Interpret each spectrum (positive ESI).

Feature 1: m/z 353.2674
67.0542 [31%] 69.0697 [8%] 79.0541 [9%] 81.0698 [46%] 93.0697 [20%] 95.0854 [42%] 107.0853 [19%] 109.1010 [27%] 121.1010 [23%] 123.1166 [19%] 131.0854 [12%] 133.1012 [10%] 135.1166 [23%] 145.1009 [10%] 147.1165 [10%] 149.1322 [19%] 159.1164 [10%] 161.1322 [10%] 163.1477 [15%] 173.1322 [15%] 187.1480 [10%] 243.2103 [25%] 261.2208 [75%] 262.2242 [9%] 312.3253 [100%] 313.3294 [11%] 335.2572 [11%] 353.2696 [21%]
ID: Ion formula C21H37O4+; adduct and structure open. Class: Fatty Acyls. (p = 1.00). RT = 563 s.
Annotated peaks: 353.2696 = precursor; 335.2572 = C21H35O3+ (loss of H2O); 261.2208 = C18H29O+ (loss of C3H8O3); 243.2103 = C18H27+; 187.1480 = C14H19+; 173.1322 = C13H17+; 163.1477 = C12H19+; 161.1322 = C12H17+; 159.1164 = C12H15+; 149.1322 = C11H17+; 147.1165 = C11H15+; 145.1009 = C11H13+; 135.1166 = C10H15+; 133.1012 = C10H13+; 131.0854 = C10H11+; 123.1166 = C9H15+; 109.1010 = C8H13+; 107.0853 = C8H11+; 95.0854 = C7H11+; 93.0697 = C7H9+; 81.0698 = C6H9+; 79.0541 = C6H7+; 69.0697 = C5H9+; 67.0542 = C5H7+

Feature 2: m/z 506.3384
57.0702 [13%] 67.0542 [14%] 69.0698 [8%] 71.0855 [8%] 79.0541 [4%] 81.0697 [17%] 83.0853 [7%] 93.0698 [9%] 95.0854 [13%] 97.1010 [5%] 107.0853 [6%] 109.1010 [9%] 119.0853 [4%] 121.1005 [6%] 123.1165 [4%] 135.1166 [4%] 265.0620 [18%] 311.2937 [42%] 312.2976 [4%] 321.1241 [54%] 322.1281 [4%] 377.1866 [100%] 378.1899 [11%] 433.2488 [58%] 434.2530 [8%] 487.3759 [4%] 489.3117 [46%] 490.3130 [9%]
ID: Ion formula probably C29H49NO4P+. (p = 0.51). RT = 565 s.
Annotated peaks: 489.3117 = C29H46O4P+ (loss of NH3); 433.2488 = C25H38O4P+ (loss of C4H11N); 377.1866 = C21H30O4P+; 321.1241 = C17H22O4P+; 265.0620 = C13H14O4P+; 123.1165 = C9H15+; 109.1010 = C8H13+; 107.0853 = C8H11+; 97.1010 = C7H13+; 95.0854 = C7H11+; 93.0698 = C7H9+; 83.0853 = C6H11+; 81.0697 = C6H9+; 79.0541 = C6H7+; 71.0855 = C5H11+; 69.0698 = C5H9+; 67.0542 = C5H7+; 57.0702 = C4H9+

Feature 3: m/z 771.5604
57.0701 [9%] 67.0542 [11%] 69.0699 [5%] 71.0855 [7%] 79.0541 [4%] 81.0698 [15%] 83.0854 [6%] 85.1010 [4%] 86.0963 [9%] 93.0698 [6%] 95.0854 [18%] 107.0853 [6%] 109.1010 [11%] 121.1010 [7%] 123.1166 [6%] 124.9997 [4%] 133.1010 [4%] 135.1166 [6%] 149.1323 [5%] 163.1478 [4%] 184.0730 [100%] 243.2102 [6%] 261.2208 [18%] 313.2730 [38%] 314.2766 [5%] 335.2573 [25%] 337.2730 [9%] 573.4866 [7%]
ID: Low-mass fragments fit 135.1166 C10H15+, 123.1166 C9H15+, 109.1010 C8H13+, 107.0853 C8H11+, 95.0854 C7H11+, 93.0698 C7H9+, 86.0963 C5H12N+, 83.0854 C6H11+, 81.0698 C6H9+, 71.0855 C5H11+, 69.0699 C5H9+, 67.0542 C5H7+, 57.0701 C4H9+. Formula: undetermined. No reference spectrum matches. RT = 565 s

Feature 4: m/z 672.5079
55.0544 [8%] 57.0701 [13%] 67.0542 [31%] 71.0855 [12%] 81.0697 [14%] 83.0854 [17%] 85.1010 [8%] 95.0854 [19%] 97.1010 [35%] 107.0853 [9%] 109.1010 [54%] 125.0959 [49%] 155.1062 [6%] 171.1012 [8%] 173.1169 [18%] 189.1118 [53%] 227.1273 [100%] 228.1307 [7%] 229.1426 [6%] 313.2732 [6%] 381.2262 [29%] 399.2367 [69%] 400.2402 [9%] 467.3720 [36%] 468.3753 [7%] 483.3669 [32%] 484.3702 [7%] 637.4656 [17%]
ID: Low-mass fragments fit 173.1169 C9H17O3+, 171.1012 C9H15O3+, 155.1062 C9H15O2+, 125.0959 C8H13O+, 109.1010 C8H13+, 107.0853 C8H11+, 97.1010 C7H13+, 95.0854 C7H11+, 85.1010 C6H13+, 83.0854 C6H11+, 81.0697 C6H9+, 71.0855 C5H11+, 67.0542 C5H7+, 57.0701 C4H9+, 55.0544 C4H7+. Formula: undetermined. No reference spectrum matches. RT = 566 s

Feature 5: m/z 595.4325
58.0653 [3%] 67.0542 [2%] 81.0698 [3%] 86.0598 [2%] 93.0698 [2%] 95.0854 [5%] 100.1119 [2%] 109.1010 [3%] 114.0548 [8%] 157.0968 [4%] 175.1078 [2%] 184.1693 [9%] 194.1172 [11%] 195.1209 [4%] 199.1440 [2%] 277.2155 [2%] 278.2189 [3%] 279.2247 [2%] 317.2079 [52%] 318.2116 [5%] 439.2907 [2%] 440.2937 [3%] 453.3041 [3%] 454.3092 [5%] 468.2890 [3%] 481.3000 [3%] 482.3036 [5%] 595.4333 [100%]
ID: Ion C36H60NaO5+, likely [M+Na]+ of C36H60O5; structure open. A better scan would help confirm this. (p = 0.77). RT = 567 s.
Annotated peaks: 595.4333 = precursor; 317.2079 = C18H30NaO3+; 109.1010 = C8H13+; 95.0854 = C7H11+; 81.0698 = C6H9+; 67.0542 = C5H7+

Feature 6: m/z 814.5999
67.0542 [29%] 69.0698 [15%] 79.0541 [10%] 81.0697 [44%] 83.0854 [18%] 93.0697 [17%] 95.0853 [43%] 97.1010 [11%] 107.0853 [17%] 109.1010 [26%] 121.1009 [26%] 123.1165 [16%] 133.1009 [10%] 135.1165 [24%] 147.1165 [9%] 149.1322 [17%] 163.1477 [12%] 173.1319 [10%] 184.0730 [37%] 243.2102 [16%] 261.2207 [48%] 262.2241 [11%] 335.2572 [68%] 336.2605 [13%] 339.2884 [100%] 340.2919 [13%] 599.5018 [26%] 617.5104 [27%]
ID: Low-mass fragments fit 173.1319 C13H17+, 163.1477 C12H19+, 149.1322 C11H17+, 147.1165 C11H15+, 135.1165 C10H15+, 133.1009 C10H13+, 123.1165 C9H15+, 109.1010 C8H13+, 107.0853 C8H11+, 97.1010 C7H13+, 95.0853 C7H11+, 93.0697 C7H9+, 83.0854 C6H11+, 81.0697 C6H9+, 79.0541 C6H7+, 69.0698 C5H9+, 67.0542 C5H7+. Formula: undetermined. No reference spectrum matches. RT = 568 s

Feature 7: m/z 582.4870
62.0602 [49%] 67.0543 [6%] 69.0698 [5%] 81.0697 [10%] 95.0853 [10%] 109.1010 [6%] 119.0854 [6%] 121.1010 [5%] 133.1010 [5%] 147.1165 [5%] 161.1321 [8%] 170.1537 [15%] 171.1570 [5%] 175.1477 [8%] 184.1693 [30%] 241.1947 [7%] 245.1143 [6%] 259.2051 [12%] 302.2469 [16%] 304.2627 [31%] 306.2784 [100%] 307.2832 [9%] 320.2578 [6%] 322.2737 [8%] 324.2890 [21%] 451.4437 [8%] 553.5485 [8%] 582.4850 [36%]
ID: Candidate ion formulas, none certain: C38H64NO3+ (89% of fragment height). Assuming C38H64NO3+: fragment formulas: 324.2890 C20H38NO2+, 322.2737 C20H36NO2+, 320.2578 C20H34NO2+, 306.2784 C20H36NO+, 304.2627 C20H34NO+, 302.2469 C20H32NO+, 259.2051 C18H27O+, 241.1947 C18H25+, 184.1693 C11H22NO+, 175.1477 C13H19+, 170.1537 C10H20NO+, 161.1321 C12H17+, 147.1165 C11H15+, 133.1010 C10H13+, 119.0854 C9H11+, 109.1010 C8H13+, 95.0853 C7H11+, 81.0697 C6H9+, 69.0698 C5H9+, 67.0543 C5H7+, 62.0602 C2H8NO+. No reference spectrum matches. RT = 568 s

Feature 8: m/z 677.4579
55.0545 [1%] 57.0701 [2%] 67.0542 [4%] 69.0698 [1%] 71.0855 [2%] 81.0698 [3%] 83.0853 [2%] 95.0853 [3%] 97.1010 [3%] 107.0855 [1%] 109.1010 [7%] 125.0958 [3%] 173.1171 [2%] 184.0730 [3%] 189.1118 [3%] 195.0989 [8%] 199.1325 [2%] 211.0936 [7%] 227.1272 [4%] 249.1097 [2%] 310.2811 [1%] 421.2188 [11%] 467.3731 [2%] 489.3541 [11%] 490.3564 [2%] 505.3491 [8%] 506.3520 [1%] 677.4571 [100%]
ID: Ion formula probably C37H66NaO9+. RT = 568 s.
Annotated peaks: 677.4571 = precursor; 505.3491 = C28H50NaO6+; 489.3541 = C28H50NaO5+; 467.3731 = C28H51O5+; 421.2188 = C21H34NaO7+; 249.1097 = C12H18NaO4+; 227.1272 = C12H19O4+; 211.0936 = C9H16NaO4+; 199.1325 = C11H19O3+; 195.0989 = C9H16NaO3+; 189.1118 = C9H17O4+; 184.0730 = C9H12O4+•; 173.1171 = C9H17O3+; 125.0958 = C8H13O+; 109.1010 = C8H13+; 107.0855 = C8H11+; 97.1010 = C7H13+; 95.0853 = C7H11+; 83.0853 = C6H11+; 81.0698 = C6H9+; 71.0855 = C5H11+; 69.0698 = C5H9+; 67.0542 = C5H7+; 57.0701 = C4H9+; 55.0545 = C4H7+

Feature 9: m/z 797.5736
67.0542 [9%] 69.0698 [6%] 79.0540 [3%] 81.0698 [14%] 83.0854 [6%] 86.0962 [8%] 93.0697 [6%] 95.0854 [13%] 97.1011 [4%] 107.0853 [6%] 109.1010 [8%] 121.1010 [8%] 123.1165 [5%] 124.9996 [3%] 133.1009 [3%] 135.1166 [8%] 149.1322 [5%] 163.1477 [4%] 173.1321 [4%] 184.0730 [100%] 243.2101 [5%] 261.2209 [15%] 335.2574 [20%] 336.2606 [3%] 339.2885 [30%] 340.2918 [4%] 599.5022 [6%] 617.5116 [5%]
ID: Ion formula probably C42H83N2NaO8P+. This ion alone may not settle the call. (p = 0.70). RT = 569 s.
Annotated peaks: 261.2209 = C18H29O+; 243.2101 = C18H27+; 149.1322 = C11H17+; 135.1166 = C10H15+; 123.1165 = C9H15+; 109.1010 = C8H13+; 107.0853 = C8H11+; 97.1011 = C7H13+; 95.0854 = C7H11+; 93.0697 = C7H9+; 86.0962 = C5H12N+; 83.0854 = C6H11+; 81.0698 = C6H9+; 69.0698 = C5H9+; 67.0542 = C5H7+

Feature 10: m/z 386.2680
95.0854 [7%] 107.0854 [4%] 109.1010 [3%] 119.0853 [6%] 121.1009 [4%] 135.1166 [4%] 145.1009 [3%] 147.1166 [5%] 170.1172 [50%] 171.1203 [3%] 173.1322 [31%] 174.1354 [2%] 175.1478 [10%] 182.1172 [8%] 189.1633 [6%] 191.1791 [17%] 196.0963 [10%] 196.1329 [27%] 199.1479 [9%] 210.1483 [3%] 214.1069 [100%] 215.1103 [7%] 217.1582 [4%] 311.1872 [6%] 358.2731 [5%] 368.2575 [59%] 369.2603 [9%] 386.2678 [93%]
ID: Ion C24H36NO3+, likely [M+H]+ of C24H35NO3; structure open. (p = 0.92). RT = 569 s.
Annotated peaks: 386.2678 = precursor; 368.2575 = C24H34NO2+ (loss of H2O); 358.2731 = C23H36NO2+ (loss of CO); 199.1479 = C15H19+; 196.1329 = C11H18NO2+; 196.0963 = C10H14NO3+; 191.1791 = C14H23+; 189.1633 = C14H21+; 182.1172 = C10H16NO2+; 175.1478 = C13H19+; 173.1322 = C13H17+; 170.1172 = C9H16NO2+; 147.1166 = C11H15+; 135.1166 = C10H15+; 119.0853 = C9H11+; 95.0854 = C7H11+

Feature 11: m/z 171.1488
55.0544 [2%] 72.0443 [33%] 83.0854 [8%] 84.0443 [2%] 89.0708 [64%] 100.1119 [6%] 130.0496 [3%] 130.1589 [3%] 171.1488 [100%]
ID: Ion C9H19N2O+, likely [M+H]+ of C9H18N2O; structure open. (p = 0.89). RT = 570 s.
Structure candidates for C9H18N2O [M+H]+, most likely first: 3-Cyclohexyl-1,1-dimethylurea, CN(C)C(=O)NC1CCCCC1: 28%; other: 72%
Annotated peaks: 171.1488 = precursor; 100.1119 = C6H14N+ (loss of C3H5NO); 89.0708 = C3H9N2O+ (loss of C6H10); 83.0854 = C6H11+ (loss of C3H8N2O); 72.0443 = C3H6NO+ (loss of C6H13N)

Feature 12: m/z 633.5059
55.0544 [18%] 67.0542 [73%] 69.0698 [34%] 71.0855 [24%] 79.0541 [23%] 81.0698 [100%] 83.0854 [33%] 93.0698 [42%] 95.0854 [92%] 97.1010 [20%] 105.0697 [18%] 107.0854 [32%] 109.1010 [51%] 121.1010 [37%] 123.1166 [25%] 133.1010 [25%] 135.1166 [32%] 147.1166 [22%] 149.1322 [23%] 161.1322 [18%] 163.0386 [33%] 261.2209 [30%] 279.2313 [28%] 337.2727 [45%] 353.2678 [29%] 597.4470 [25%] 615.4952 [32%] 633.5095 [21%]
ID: Ion formula probably C39H69O6+. RT = 570 s.
Annotated peaks: 633.5095 = precursor; 615.4952 = C39H67O5+ (loss of H2O); 353.2678 = C21H37O4+; 337.2727 = C21H37O3+; 279.2313 = C18H31O2+; 261.2209 = C18H29O+; 163.0386 = C9H7O3+; 161.1322 = C12H17+; 149.1322 = C11H17+; 147.1166 = C11H15+; 135.1166 = C10H15+; 133.1010 = C10H13+; 123.1166 = C9H15+; 109.1010 = C8H13+; 107.0854 = C8H11+; 105.0697 = C8H9+; 97.1010 = C7H13+; 95.0854 = C7H11+; 93.0698 = C7H9+; 83.0854 = C6H11+; 81.0698 = C6H9+; 79.0541 = C6H7+; 71.0855 = C5H11+; 69.0698 = C5H9+; 67.0542 = C5H7+; 55.0544 = C4H7+

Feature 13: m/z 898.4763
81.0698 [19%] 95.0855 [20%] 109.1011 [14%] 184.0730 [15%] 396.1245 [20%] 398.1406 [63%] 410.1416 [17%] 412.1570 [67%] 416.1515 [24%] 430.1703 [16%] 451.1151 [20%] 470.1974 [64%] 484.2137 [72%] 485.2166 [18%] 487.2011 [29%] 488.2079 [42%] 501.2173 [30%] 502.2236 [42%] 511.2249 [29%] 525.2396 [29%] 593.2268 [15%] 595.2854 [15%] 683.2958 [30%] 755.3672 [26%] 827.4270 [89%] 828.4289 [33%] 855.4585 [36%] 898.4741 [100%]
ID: Low-mass fragments fit 109.1011 C8H13+, 95.0855 C7H11+, 81.0698 C6H9+. Formula: undetermined. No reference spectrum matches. RT = 570 s

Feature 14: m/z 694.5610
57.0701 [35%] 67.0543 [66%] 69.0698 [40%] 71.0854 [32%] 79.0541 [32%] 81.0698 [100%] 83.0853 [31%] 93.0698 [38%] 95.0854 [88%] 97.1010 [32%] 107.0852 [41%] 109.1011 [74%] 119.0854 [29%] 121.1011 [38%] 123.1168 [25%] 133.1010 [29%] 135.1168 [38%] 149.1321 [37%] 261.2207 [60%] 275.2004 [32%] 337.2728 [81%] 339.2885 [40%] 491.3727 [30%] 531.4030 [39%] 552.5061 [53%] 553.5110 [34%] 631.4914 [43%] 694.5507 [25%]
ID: Candidate ion formulas, none certain: C41H76NO7+ (86% of fragment height). Top candidate: [M+H]+ of C41H75NO7. Assuming C41H76NO7+: main product ions: 631.4914 C39H67O6+, 491.3727 C30H51O5+, 339.2885 C21H39O3+, 337.2728 C21H37O3+, 275.2004 C18H27O2+, 261.2207 C18H29O+, 149.1321 C11H17+, 135.1168 C10H15+, 133.1010 C10H13+, 123.1168 C9H15+, 119.0854 C9H11+, 109.1011 C8H13+, 107.0852 C8H11+, 97.1010 C7H13+, 95.0854 C7H11+, 93.0698 C7H9+, 83.0853 C6H11+, 81.0698 C6H9+, 79.0541 C6H7+, 71.0854 C5H11+, 69.0698 C5H9+, 67.0543 C5H7+, 57.0701 C4H9+. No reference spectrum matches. RT = 571 s

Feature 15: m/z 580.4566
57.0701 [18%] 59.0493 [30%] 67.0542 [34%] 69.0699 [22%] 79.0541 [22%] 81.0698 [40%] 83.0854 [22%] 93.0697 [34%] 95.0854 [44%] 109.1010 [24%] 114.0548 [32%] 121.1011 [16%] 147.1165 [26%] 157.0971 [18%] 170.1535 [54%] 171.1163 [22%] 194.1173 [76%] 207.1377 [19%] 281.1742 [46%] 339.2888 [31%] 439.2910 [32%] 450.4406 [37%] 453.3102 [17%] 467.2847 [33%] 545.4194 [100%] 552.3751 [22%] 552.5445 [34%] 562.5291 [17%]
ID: Ion formula probably C34H62NO6+. (p = 0.78). RT = 572 s.
Annotated peaks: 545.4194 = C34H57O5+ (loss of H2O + NH3); 439.2910 = C24H41NO6+•; 339.2888 = C21H39O3+; 281.1742 = C16H25O4+; 207.1377 = C13H19O2+; 194.1173 = C11H16NO2+; 171.1163 = C13H15+; 170.1535 = C10H20NO+; 147.1165 = C11H15+; 109.1010 = C8H13+; 95.0854 = C7H11+; 93.0697 = C7H9+; 83.0854 = C6H11+; 81.0698 = C6H9+; 79.0541 = C6H7+; 69.0699 = C5H9+; 67.0542 = C5H7+; 59.0493 = C3H7O+; 57.0701 = C4H9+

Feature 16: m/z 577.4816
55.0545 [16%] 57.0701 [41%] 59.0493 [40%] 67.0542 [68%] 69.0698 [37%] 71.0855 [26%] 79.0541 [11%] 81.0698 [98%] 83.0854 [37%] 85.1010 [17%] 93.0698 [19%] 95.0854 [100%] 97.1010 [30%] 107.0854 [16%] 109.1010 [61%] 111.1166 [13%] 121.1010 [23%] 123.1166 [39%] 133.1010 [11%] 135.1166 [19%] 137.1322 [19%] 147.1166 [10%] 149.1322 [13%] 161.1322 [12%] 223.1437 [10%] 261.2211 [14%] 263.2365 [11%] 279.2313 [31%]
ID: Ion formula probably C36H65O5+. Class: Glycerolipids. A better scan would help confirm this. (p = 0.90). RT = 572 s.
Annotated peaks: 279.2313 = C18H31O2+; 263.2365 = C18H31O+; 261.2211 = C18H29O+; 161.1322 = C12H17+; 149.1322 = C11H17+; 147.1166 = C11H15+; 137.1322 = C10H17+; 135.1166 = C10H15+; 133.1010 = C10H13+; 123.1166 = C9H15+; 111.1166 = C8H15+; 109.1010 = C8H13+; 107.0854 = C8H11+; 97.1010 = C7H13+; 95.0854 = C7H11+; 93.0698 = C7H9+; 85.1010 = C6H13+; 83.0854 = C6H11+; 81.0698 = C6H9+; 79.0541 = C6H7+; 71.0855 = C5H11+; 69.0698 = C5H9+; 67.0542 = C5H7+; 59.0493 = C3H7O+; 57.0701 = C4H9+; 55.0545 = C4H7+

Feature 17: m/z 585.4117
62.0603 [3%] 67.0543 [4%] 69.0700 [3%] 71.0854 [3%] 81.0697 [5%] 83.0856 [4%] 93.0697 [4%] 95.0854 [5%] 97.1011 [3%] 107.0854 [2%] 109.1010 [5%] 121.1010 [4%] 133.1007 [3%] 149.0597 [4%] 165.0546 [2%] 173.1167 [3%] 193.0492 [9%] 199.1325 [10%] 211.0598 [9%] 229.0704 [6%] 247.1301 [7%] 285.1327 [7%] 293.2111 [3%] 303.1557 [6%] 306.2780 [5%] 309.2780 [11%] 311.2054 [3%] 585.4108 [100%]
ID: Ion formula probably C36H57O6+. A better scan would help confirm this. (p = 0.78). RT = 573 s.
Annotated peaks: 585.4108 = precursor; 309.2780 = C20H37O2+; 293.2111 = C18H29O3+; 285.1327 = C14H21O6+; 229.0704 = C10H13O6+; 211.0598 = C10H11O5+; 199.1325 = C11H19O3+; 193.0492 = C10H9O4+; 173.1167 = C9H17O3+; 165.0546 = C9H9O3+; 149.0597 = C9H9O2+; 133.1007 = C10H13+; 109.1010 = C8H13+; 107.0854 = C8H11+; 97.1011 = C7H13+; 95.0854 = C7H11+; 93.0697 = C7H9+; 83.0856 = C6H11+; 81.0697 = C6H9+; 71.0854 = C5H11+; 69.0700 = C5H9+; 67.0543 = C5H7+

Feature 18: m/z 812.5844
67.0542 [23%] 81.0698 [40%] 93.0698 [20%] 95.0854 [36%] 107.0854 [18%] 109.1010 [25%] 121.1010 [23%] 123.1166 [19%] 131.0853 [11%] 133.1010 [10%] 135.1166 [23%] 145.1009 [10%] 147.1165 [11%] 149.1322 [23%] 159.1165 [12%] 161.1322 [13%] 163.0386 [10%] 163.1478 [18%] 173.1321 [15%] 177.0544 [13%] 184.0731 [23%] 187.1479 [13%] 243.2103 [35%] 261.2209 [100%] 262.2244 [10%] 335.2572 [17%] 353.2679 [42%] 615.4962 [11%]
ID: Low-mass fragments fit 173.1321 C13H17+, 163.1478 C12H19+, 161.1322 C12H17+, 159.1165 C12H15+, 149.1322 C11H17+, 147.1165 C11H15+, 145.1009 C11H13+, 135.1166 C10H15+, 133.1010 C10H13+, 131.0853 C10H11+, 123.1166 C9H15+, 109.1010 C8H13+, 107.0854 C8H11+, 95.0854 C7H11+, 93.0698 C7H9+, 81.0698 C6H9+, 67.0542 C5H7+. Formula: undetermined. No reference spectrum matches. RT = 573 s

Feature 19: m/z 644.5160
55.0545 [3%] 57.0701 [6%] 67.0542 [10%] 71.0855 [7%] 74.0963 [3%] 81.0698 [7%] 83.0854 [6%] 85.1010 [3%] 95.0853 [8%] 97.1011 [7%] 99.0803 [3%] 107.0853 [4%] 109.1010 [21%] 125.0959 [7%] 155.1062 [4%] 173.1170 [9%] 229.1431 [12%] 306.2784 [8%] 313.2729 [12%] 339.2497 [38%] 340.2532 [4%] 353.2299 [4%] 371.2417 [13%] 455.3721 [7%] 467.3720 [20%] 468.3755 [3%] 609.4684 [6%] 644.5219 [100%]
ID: Low-mass fragments fit 173.1170 C9H17O3+, 155.1062 C9H15O2+, 125.0959 C8H13O+, 109.1010 C8H13+, 107.0853 C8H11+, 99.0803 C6H11O+, 97.1011 C7H13+, 95.0853 C7H11+, 85.1010 C6H13+, 83.0854 C6H11+, 81.0698 C6H9+, 74.0963 C4H12N+, 71.0855 C5H11+, 67.0542 C5H7+, 57.0701 C4H9+, 55.0545 C4H7+. Formula: undetermined. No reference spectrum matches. RT = 573 s

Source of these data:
Organism: Alternaria
Instrument: Q Exactive
Sample: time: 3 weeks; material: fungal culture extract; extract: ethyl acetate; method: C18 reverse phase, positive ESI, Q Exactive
Dataset: Chemical and Genetic Fungal Diversity
